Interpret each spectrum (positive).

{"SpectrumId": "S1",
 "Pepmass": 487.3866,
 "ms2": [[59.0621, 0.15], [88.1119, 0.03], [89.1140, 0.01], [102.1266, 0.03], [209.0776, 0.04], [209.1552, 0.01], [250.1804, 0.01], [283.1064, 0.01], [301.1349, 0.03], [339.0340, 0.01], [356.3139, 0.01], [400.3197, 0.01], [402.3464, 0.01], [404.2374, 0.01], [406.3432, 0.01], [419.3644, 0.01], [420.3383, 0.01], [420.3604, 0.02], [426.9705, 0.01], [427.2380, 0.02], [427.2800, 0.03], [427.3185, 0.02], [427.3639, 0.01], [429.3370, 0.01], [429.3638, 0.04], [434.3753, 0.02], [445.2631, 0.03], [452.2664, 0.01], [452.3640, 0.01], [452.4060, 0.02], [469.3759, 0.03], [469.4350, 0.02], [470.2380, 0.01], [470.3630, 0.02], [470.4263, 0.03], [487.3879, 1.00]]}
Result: Precursor loses H2O to 469.3759. Low-mass fragments fit 102.1266 C6H16N+, 88.1119 C5H14N+. Retention 2.9 min.

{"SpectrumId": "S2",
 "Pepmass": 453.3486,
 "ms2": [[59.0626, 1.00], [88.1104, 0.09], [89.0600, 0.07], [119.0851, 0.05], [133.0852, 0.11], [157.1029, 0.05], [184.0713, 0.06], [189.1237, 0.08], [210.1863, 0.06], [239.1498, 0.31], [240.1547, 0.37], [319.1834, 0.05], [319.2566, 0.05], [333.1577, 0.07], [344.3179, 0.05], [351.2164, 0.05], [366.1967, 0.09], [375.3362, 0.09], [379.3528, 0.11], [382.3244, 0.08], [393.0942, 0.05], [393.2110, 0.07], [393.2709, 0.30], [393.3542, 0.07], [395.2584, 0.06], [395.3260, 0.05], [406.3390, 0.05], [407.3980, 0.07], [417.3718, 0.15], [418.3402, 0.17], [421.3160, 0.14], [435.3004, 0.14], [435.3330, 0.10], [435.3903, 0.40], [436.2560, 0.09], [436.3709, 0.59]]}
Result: Precursor loses HCl to 417.3718. Low-mass fragments fit 119.0851 C9H11+, 89.0600 C4H9O2+. Retention 2.9 min.

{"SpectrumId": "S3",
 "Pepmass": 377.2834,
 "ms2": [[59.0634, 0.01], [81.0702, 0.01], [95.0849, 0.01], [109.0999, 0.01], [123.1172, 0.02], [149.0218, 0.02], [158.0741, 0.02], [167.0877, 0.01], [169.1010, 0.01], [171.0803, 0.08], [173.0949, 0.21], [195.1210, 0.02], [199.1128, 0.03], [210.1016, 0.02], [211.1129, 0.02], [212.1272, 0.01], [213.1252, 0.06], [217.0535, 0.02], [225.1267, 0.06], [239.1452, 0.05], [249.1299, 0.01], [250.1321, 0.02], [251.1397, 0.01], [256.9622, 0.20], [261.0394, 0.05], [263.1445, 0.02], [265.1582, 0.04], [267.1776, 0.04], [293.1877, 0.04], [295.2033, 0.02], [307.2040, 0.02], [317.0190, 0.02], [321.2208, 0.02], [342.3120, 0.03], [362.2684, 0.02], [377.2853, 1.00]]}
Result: Low-mass fragments fit 123.1172 C9H15+, 81.0702 C6H9+. Retention 3.0 min.

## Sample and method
Organism or sample type: Mus musculus
Genotype: wild type
Treatment: BSA (control)
Method: QTOF positive mode
Material: macrophages
Data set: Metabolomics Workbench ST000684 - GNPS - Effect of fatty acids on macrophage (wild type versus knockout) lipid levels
